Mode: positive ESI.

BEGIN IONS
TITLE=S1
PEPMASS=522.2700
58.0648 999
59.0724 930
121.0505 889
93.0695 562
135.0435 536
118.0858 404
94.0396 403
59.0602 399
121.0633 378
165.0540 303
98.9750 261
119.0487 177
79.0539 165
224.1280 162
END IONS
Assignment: Small ions: 94.0396 C4H4N3+, 93.0695 C7H9+, 79.0539 C6H7+, 59.0602 C2H7N2+, 58.0648 C3H8N+. Retention time: 0.1 min.

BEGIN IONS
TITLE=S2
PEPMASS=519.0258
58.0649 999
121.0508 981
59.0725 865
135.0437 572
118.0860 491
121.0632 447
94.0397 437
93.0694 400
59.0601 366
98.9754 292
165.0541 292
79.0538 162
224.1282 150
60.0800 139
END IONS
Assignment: Small ions: 118.0860 C5H12NO2+, 94.0397 C4H4N3+, 79.0538 C6H7+, 59.0601 C2H7N2+, 58.0649 C3H8N+. Retention time: 0.2 min.

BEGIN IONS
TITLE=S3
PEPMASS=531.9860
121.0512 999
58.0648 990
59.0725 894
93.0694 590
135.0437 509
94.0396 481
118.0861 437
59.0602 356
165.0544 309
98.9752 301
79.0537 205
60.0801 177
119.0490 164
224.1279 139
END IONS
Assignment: Small ions: 119.0490 C8H7O+, 118.0861 C5H12NO2+, 94.0396 C4H4N3+, 59.0602 C2H7N2+, 58.0648 C3H8N+. Retention time: 0.2 min.

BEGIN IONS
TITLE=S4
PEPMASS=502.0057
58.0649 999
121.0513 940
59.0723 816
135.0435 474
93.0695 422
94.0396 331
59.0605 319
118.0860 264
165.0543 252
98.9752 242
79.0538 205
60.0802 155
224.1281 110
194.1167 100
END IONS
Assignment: Small ions: 118.0860 C5H12NO2+, 94.0396 C4H4N3+, 93.0695 C7H9+, 79.0538 C6H7+, 59.0605 C2H7N2+, 58.0649 C3H8N+. Retention time: 0.2 min.

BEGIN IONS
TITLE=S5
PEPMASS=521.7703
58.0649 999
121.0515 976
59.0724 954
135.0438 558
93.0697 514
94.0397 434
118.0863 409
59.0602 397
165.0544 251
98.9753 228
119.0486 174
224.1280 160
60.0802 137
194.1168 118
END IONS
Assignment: Small ions: 118.0863 C5H12NO2+, 94.0397 C4H4N3+, 93.0697 C7H9+, 59.0602 C2H7N2+, 58.0649 C3H8N+. Retention time: 0.2 min.

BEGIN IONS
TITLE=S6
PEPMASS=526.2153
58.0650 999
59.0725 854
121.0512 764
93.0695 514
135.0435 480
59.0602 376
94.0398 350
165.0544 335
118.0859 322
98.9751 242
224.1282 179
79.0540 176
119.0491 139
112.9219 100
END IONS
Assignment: Small ions: 118.0859 C5H12NO2+, 94.0398 C4H4N3+, 79.0540 C6H7+, 59.0602 C2H7N2+, 58.0650 C3H8N+. Retention time: 0.2 min.

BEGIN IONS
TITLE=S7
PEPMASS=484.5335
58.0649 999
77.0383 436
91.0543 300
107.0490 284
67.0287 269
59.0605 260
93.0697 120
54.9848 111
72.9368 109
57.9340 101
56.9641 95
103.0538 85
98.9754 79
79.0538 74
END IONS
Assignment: Small ions: 107.0490 C7H7O+, 93.0697 C7H9+, 91.0543 C7H7+, 77.0383 C6H5+, 67.0287 C3H3N2+, 59.0605 C2H7N2+, 58.0649 C3H8N+. Retention time: 0.2 min.

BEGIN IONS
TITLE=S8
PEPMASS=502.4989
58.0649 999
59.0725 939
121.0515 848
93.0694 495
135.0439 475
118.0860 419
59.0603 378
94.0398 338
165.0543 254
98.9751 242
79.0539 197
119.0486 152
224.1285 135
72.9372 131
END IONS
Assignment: Small ions: 118.0860 C5H12NO2+, 94.0398 C4H4N3+, 79.0539 C6H7+, 59.0603 C2H7N2+, 58.0649 C3H8N+. Retention time: 0.3 min.

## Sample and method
Species named by the depositors: Water
Sample: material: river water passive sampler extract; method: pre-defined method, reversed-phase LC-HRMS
Keywords: Network
